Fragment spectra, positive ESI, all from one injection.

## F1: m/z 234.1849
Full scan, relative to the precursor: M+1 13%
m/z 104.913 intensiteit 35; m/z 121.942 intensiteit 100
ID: Ion formula C15H24NO+; adduct and structure open. A better scan would help confirm this. Much of the strong signal is not assigned to this ion. RT = 4830 s CE 35.

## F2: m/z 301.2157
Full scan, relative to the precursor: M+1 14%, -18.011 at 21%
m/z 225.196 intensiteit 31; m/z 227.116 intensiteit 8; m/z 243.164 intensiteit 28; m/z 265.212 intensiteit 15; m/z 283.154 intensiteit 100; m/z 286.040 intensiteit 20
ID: Tentative composition C20H29O2+. A better scan would help confirm this. Much of the strong signal is not assigned to this ion. RT = 4772 s CE 35.

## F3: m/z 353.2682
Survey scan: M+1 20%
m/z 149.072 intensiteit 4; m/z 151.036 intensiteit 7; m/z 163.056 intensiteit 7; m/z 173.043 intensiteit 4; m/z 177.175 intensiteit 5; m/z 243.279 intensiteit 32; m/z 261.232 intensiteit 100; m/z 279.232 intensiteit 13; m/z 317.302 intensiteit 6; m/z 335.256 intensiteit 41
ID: Ion formula C21H37O4+; adduct and structure open. A better scan would help confirm this. Much of the strong signal is not assigned to this ion. RT = 4855 s CE 35.

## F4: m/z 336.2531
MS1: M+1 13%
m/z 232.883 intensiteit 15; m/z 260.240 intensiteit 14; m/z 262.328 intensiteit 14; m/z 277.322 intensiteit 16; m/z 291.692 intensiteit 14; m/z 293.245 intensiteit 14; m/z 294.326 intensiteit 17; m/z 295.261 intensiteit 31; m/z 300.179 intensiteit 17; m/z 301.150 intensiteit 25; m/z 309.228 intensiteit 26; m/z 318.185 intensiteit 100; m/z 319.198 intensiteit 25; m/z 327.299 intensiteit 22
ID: Tentative composition C20H34NO3+. Much of the strong signal is not assigned to this ion. RT = 4775 s CE 35.

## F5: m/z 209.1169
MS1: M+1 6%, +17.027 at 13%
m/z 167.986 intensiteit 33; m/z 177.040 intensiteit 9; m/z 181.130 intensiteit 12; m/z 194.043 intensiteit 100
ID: Ion formula C12H17O3+; adduct and structure open. A better scan would help confirm this. Much of the strong signal is not assigned to this ion. RT = 4790 s CE 35.

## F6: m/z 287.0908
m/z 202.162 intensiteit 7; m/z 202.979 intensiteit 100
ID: Ion formula C16H15O5+; adduct and structure open. A better scan would help confirm this. Much of the strong signal is not assigned to this ion. RT = 4812 s CE 35.

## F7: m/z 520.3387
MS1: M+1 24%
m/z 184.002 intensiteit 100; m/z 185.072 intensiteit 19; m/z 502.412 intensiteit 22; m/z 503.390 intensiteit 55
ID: Ion formula C26H51NO7P+; adduct and structure open. A better scan would help confirm this. RT = 4835 s CE 35.

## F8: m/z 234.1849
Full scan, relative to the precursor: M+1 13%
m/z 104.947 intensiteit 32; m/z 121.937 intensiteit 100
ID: Tentative composition C15H24NO+. Much of the strong signal is not assigned to this ion. RT = 4832 s CE 35.

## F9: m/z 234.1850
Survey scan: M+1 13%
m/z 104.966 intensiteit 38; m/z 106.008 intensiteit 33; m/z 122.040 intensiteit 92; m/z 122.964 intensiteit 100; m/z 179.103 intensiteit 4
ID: Tentative composition C15H24NO+. Much of the strong signal is not assigned to this ion. RT = 4815 s CE 35.

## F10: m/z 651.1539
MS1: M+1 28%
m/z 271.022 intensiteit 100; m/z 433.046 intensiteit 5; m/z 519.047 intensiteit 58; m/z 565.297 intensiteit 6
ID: Ion formula C29H31O17+; adduct and structure open. A better scan would help confirm this. RT = 4798 s CE 35.

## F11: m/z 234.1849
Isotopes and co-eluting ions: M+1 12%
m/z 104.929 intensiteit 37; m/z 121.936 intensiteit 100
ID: Ion formula C15H24NO+; adduct and structure open. A better scan would help confirm this. Much of the strong signal is not assigned to this ion. RT = 4833 s CE 35.

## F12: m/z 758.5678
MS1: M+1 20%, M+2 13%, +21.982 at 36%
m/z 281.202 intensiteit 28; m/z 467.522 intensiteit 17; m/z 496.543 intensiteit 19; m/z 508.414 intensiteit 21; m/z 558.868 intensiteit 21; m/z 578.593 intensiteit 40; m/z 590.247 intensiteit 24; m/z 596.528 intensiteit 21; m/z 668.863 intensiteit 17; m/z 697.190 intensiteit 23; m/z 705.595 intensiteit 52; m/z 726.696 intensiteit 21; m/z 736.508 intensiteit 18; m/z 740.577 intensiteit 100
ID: Tentative composition C42H81NO8P+. Much of the strong signal is not assigned to this ion. RT = 4789 s CE 35.

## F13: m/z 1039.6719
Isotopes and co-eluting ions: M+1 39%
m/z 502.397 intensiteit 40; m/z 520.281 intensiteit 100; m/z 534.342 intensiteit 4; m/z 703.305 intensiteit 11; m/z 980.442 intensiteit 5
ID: Tentative composition C52H101N2O14P2+. Another ion of the same compound would help confirm this. Much of the strong signal is not assigned to this ion. RT = 4827 s CE 35.

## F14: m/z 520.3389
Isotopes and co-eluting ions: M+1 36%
m/z 184.000 intensiteit 100 (C3H7NO6P+); m/z 502.348 intensiteit 63
ID: A weak lead: LPC 18:2, C26H51NO7P, [M]+. RT = 4809 s CE 35.

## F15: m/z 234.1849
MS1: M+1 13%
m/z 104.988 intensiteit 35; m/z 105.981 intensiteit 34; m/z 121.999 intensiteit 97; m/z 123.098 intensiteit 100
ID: Ion formula C15H24NO+; adduct and structure open. A better scan would help confirm this. Much of the strong signal is not assigned to this ion. RT = 4837 s CE 35.

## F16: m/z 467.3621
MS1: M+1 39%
m/z 234.222 intensiteit 100 (C16H28N+); m/z 353.121 intensiteit 9; m/z 405.328 intensiteit 4 (C28H41N2+ loss of C2H6O2); m/z 407.325 intensiteit 7; m/z 409.309 intensiteit 11 (C28H41O2+ loss of C2H6N2); m/z 423.377 intensiteit 5; m/z 431.288 intensiteit 8; m/z 449.263 intensiteit 34; m/z 457.913 intensiteit 5
ID: Tentative composition C30H47N2O2+. A better scan would help confirm this. RT = 4821 s CE 35.

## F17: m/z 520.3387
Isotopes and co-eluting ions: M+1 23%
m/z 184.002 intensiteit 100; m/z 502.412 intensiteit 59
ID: Ion formula C26H51NO7P+; adduct and structure open. A better scan would help confirm this. RT = 4829 s CE 35.

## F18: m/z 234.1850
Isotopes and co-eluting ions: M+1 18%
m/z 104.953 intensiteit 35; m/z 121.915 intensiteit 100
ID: Ion formula C15H24NO+; adduct and structure open. A better scan would help confirm this. Much of the strong signal is not assigned to this ion. RT = 4809 s CE 35.

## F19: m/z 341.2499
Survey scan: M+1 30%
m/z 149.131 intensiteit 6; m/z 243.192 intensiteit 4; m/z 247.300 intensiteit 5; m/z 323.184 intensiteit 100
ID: Tentative composition C20H37O2S+. A better scan would help confirm this. Much of the strong signal is not assigned to this ion. RT = 4813 s CE 35.

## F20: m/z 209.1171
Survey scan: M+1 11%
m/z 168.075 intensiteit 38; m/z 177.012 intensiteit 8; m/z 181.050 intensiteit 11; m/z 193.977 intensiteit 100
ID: Tentative composition C12H17O3+. Much of the strong signal is not assigned to this ion. RT = 4817 s CE 35.

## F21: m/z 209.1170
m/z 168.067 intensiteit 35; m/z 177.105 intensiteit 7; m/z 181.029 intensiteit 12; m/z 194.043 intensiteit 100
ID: Tentative composition C12H17O3+. Much of the strong signal is not assigned to this ion. RT = 4841 s CE 35.

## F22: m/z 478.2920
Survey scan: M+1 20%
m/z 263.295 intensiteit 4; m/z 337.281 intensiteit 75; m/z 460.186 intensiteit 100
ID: Tentative composition C23H45NO7P+. A better scan would help confirm this. Much of the strong signal is not assigned to this ion. RT = 4785 s CE 35.

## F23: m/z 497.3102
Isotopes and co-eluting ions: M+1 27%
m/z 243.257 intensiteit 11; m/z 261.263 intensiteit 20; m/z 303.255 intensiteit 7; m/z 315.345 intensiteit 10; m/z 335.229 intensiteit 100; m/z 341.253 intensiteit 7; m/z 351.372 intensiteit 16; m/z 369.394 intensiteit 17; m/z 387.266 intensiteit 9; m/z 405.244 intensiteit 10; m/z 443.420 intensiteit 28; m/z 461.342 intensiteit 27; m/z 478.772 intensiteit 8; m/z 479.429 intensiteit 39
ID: Tentative composition C27H45O8+. A better scan would help confirm this. Much of the strong signal is not assigned to this ion. RT = 4853 s CE 35.

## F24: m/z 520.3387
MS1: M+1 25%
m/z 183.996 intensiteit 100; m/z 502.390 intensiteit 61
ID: Ion formula C26H51NO7P+; adduct and structure open. A better scan would help confirm this. RT = 4833 s CE 35.

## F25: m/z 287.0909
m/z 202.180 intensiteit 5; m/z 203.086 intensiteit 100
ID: Ranked ion formulas (unconfirmed): C16H15O5+ (49% of fragment height). The first would be C16H14O5 as [M+H]+. RT = 4838 s CE 35.

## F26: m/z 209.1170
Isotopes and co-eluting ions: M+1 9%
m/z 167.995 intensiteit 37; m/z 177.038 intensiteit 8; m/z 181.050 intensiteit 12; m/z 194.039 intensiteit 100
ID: Tentative composition C12H17O3+. Much of the strong signal is not assigned to this ion. RT = 4766 s CE 35.

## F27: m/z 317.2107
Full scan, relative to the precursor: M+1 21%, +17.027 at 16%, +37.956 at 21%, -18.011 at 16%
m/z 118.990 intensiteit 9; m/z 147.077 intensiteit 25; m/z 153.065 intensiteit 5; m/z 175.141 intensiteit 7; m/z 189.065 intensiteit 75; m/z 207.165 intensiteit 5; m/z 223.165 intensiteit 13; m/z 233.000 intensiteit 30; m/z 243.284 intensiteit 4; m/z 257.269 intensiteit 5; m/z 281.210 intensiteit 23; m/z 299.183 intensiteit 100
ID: Tentative composition C20H29O3+. Much of the strong signal is not assigned to this ion. RT = 4801 s CE 35.

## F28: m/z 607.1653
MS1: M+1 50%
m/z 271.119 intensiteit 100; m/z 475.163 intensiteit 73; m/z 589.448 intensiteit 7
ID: Ranked ion formulas (unconfirmed): C29H35O10S2+ (55% of fragment height). RT = 4806 s CE 35.

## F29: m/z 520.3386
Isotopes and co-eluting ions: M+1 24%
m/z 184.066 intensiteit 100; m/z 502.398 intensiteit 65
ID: Ion formula C26H51NO7P+; adduct and structure open. A better scan would help confirm this. RT = 4831 s CE 35.

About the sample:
Listed for the study as a whole: Petroselinum crispum, blank sample
Instrument: LTQ-FT (Thermo Fisher Scientific)
Sample: treatment: greenhouse grown; tissue: shoot; cultivar: Paramount; organism: Petroselinum crispum
Data set: LC-MS analysis of parsley
Accession: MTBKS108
